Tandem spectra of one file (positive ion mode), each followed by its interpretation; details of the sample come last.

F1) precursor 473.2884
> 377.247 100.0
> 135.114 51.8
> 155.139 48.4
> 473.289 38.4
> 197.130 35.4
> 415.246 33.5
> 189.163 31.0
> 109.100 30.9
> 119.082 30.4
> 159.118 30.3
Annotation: Ion formula probably C28H41O6+. Some main peaks are unassigned, so the spectrum may be mixed. tR 4.9 min.

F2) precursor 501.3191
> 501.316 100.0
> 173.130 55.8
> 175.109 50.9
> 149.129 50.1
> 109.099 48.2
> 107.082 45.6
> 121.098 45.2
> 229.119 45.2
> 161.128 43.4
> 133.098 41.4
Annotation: Ion formula probably C28H46NaO6+. tR 4.5 min.
Fragment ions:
  501.316: C28H46NaO6+ (precursor)
  229.119: C13H18NaO2+
  175.109: C10H16NaO+

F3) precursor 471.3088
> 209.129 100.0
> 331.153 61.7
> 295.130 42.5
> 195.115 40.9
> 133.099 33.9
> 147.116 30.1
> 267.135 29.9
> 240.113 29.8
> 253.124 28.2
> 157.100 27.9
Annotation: Composition C29H43O5+; not identified further. A better scan would help confirm this. Some main peaks are unassigned, so the spectrum may be mixed. tR 5.1 min.

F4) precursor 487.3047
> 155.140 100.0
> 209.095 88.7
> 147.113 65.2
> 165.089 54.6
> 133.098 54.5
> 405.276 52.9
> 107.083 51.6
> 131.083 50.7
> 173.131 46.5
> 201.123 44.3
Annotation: Ion formula probably C29H43O6+. A better scan would help confirm this. Some main peaks are unassigned, so the spectrum may be mixed. tR 5.1 min.

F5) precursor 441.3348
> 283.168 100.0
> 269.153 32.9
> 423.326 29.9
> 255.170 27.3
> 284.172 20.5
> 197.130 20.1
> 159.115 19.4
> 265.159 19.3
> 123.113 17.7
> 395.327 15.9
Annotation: Ion formula probably C29H45O3+. A better scan would help confirm this. tR 4.7 min.

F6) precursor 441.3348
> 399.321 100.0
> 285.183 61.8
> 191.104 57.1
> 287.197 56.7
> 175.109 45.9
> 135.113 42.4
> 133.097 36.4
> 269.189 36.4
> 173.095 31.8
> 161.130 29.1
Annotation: Ion formula probably C29H45O3+. Another ion of the same compound would help confirm this. Some main peaks are unassigned, so the spectrum may be mixed. tR 5.6 min.

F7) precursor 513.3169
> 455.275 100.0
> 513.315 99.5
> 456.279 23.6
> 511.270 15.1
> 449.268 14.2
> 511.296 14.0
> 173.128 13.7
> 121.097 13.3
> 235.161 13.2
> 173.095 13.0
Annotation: Ion formula probably C29H46NaO6+. A better scan would help confirm this. tR 4.7 min.
Fragment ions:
  513.315: C29H46NaO6+ (precursor)
  455.275: C26H40NaO5+ (loss of C3H6O)
  173.095: C12H13O+

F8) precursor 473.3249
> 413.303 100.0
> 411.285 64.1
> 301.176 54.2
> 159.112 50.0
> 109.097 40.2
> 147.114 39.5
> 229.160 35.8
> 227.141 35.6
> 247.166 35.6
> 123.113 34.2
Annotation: Ion formula probably C29H45O5+. A better scan would help confirm this. Some main peaks are unassigned, so the spectrum may be mixed. tR 4.7 min.

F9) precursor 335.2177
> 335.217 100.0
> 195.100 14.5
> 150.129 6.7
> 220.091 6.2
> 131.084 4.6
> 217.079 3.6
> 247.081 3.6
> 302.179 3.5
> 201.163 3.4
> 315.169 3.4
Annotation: Ion formula probably C18H32NaO4+. A better scan would help confirm this. tR 5.4 min.

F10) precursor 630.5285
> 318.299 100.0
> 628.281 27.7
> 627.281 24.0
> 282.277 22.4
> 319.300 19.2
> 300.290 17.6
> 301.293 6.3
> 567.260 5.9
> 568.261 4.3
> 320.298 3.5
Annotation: A weak lead: Cer 36:1;O6, C36H71NO7, [M+H]+. tR 5.5 min.
Fragment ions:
  318.299: C18H40NO3+
  300.290: C18H38NO2+

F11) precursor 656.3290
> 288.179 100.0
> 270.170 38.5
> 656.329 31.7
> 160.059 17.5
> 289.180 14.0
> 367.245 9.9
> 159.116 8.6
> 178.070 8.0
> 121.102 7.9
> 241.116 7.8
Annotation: By mass alone: 121.102 C9H13+. No confident formula. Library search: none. tR 4.9 min.

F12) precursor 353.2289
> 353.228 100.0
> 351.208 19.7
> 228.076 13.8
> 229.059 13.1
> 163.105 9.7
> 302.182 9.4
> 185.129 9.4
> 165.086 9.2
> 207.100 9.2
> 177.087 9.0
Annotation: Ion formula probably C18H34NaO5+. A better scan would help confirm this. tR 4.4 min.

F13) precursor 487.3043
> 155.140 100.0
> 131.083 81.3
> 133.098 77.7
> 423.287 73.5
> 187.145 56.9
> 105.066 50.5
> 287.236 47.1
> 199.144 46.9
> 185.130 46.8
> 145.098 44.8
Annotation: Ion formula probably C29H43O6+. A better scan would help confirm this. Some main peaks are unassigned, so the spectrum may be mixed. tR 4.8 min.

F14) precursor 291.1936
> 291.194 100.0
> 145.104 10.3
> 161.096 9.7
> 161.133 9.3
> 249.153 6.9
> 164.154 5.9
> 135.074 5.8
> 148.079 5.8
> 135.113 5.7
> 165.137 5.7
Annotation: Ion formula probably C18H27O3+. A better scan would help confirm this. tR 5.6 min.

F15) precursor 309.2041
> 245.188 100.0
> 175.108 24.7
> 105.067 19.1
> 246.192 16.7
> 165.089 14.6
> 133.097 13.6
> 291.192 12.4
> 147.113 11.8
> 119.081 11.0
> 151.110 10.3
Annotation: Composition C18H29O4+; not identified further. A better scan would help confirm this. tR 5.5 min.

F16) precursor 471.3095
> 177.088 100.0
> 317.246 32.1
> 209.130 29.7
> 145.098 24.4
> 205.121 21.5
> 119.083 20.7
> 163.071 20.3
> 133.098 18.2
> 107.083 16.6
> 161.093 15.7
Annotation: Ion formula probably C29H43O5+. A better scan would help confirm this. Some main peaks are unassigned, so the spectrum may be mixed. tR 4.8 min.

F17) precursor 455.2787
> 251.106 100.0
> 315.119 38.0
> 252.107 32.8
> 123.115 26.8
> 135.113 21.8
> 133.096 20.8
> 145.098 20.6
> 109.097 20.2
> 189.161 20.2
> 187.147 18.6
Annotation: Ion formula probably C28H39O5+. Some main peaks are unassigned, so the spectrum may be mixed. tR 5.3 min.

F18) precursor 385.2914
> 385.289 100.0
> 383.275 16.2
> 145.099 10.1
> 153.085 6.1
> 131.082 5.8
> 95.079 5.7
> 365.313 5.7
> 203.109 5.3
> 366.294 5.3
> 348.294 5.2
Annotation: No confident formula. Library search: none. tR 4.6 min.

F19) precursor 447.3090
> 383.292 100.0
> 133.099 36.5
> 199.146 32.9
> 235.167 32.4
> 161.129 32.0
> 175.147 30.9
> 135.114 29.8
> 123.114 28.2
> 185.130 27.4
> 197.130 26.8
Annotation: Ion formula probably C27H43O5+. A better scan would help confirm this. Some main peaks are unassigned, so the spectrum may be mixed. tR 5.2 min.

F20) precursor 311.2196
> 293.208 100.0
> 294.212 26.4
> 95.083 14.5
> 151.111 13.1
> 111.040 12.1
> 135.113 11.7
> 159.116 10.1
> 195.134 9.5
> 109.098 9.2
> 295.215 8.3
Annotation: Composition C18H31O4+; not identified further. A better scan would help confirm this. tR 5.6 min.

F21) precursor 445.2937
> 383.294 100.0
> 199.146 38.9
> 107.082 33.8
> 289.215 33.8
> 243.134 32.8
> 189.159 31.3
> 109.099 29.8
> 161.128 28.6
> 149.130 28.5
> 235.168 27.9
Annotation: Composition C27H41O5+; not identified further. A better scan would help confirm this. Some main peaks are unassigned, so the spectrum may be mixed. tR 5.1 min.

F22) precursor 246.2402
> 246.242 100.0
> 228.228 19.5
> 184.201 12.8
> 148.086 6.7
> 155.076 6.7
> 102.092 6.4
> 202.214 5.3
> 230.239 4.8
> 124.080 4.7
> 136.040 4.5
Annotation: No confident formula. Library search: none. tR 4.3 min.

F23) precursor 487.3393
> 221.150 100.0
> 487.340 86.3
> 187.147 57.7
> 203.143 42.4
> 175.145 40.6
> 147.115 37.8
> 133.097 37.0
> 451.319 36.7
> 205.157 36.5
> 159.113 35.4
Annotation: Composition C30H47O5+; not identified further. A better scan would help confirm this. Some main peaks are unassigned, so the spectrum may be mixed. tR 4.5 min.

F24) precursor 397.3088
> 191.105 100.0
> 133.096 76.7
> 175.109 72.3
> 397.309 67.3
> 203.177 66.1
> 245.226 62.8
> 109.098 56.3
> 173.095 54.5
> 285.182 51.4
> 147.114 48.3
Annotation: Composition C27H41O2+; not identified further. A better scan would help confirm this. Some main peaks are unassigned, so the spectrum may be mixed. tR 5.6 min.

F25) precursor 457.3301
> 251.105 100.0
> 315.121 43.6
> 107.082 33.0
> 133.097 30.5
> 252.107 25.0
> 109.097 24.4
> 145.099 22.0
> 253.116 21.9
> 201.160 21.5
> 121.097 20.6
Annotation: Ion formula probably C29H45O4+. A better scan would help confirm this. Some main peaks are unassigned, so the spectrum may be mixed. tR 5.3 min.

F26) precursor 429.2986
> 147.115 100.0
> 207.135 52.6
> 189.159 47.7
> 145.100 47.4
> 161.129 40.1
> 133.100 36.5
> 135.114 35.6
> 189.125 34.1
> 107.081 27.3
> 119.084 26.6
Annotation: Ion formula probably C27H41O4+. Some main peaks are unassigned, so the spectrum may be mixed. tR 5.4 min.

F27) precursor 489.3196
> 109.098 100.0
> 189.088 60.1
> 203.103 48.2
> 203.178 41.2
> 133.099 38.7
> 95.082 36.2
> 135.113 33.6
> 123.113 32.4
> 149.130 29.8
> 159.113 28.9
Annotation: Ion formula probably C29H45O6+. A better scan would help confirm this. Some main peaks are unassigned, so the spectrum may be mixed. tR 5.0 min.

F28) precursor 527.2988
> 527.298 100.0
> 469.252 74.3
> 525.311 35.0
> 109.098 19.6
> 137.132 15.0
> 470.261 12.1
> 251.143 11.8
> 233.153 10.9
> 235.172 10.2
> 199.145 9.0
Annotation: By mass alone: 137.132 C10H17+. No confident formula. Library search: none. tR 5.1 min.

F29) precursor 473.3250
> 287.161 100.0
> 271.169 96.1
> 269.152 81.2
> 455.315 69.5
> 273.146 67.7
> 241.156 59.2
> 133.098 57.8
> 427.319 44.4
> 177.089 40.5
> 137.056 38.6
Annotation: Composition C29H45O5+; not identified further. A better scan would help confirm this. tR 5.5 min.

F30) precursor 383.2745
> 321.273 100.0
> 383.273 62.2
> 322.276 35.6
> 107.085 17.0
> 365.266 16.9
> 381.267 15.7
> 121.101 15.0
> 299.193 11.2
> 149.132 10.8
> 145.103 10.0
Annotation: By mass alone: 149.132 C11H17+, 121.101 C9H13+, 107.085 C8H11+. No confident formula. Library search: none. tR 4.5 min.

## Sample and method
Sample origin: Atta texana
Mass spectrometer: maXis
Setting: fungus garden layer A
Extract: dichloromethane-methanol (2:1)
Material: fungus garden
Method: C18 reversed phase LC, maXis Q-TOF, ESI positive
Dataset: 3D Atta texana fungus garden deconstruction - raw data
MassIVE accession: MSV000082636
